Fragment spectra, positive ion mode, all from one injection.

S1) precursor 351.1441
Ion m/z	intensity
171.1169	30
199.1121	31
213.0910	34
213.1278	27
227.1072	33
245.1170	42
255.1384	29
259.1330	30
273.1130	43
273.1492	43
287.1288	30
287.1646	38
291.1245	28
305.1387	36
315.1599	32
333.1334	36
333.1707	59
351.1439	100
Ion C18H23O7+, likely [M+H]+ of C18H22O7; structure open. Confidence 0.88. Elutes at 6.2 min.
Peaks: 171.1169 C13H15+ | 199.1121 C14H15O+ | 213.0910 C14H13O2+ | 213.1278 C15H17O+ | 227.1072 C15H15O2+ | 245.1170 C15H17O3+ | 255.1384 C17H19O2+ (loss of CH4O5) | 259.1330 C16H19O3+ (loss of C2H4O4) | 273.1130 C16H17O4+ (loss of C2H6O3) | 273.1492 C17H21O3+ (loss of CH2O4) | 287.1288 C17H19O4+ (loss of CH2O2 + H2O) | 305.1387 C17H21O5+ (loss of CH2O2) | 333.1334 C18H21O6+ (loss of H2O) | 351.1439 C18H23O7+ precursor

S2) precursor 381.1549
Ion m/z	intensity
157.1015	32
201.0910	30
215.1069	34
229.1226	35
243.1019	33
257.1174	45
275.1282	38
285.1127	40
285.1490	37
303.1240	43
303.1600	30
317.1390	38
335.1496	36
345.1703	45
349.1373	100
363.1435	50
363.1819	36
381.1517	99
Losses from the precursor: H2O to 363.1435, CH2O2 to 335.1496, CH2O2 + H2O to 317.1390, C6H12O6 to 201.0910. Small ions: 157.1015 C12H13+. Formula: undetermined. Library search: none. Elutes at 6.1 min.

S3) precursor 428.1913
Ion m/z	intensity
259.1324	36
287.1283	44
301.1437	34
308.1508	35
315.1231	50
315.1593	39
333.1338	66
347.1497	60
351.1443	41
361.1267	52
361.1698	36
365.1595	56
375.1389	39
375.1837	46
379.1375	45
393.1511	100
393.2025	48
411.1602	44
Ion C20H30NO9+, likely [M+NH4]+ of C20H26O9; structure open. Confidence 0.97. Elutes at 6.2 min.
Peaks: 259.1324 C16H19O3+ | 287.1283 C17H19O4+ | 301.1437 C18H21O4+ | 315.1231 C18H19O5+ | 315.1593 C19H23O4+ | 333.1338 C18H21O6+ (loss of C2H9NO3) | 347.1497 C19H23O6+ (loss of CH7NO3) | 351.1443 C18H23O7+ (loss of C2H7NO2) | 365.1595 C19H25O7+ (loss of CH5NO2) | 379.1375 C19H23O8+ (loss of CH7NO)

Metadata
Source given for the study: environmental samples
MS platform: Q Exactive
Preparation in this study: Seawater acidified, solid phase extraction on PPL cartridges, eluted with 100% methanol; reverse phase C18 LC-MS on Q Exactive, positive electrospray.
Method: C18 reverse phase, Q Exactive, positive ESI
Extract: solid phase extraction (PPL), methanol
Material: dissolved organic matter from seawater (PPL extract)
Study: Lab ETNP 2017 and 2018
Repository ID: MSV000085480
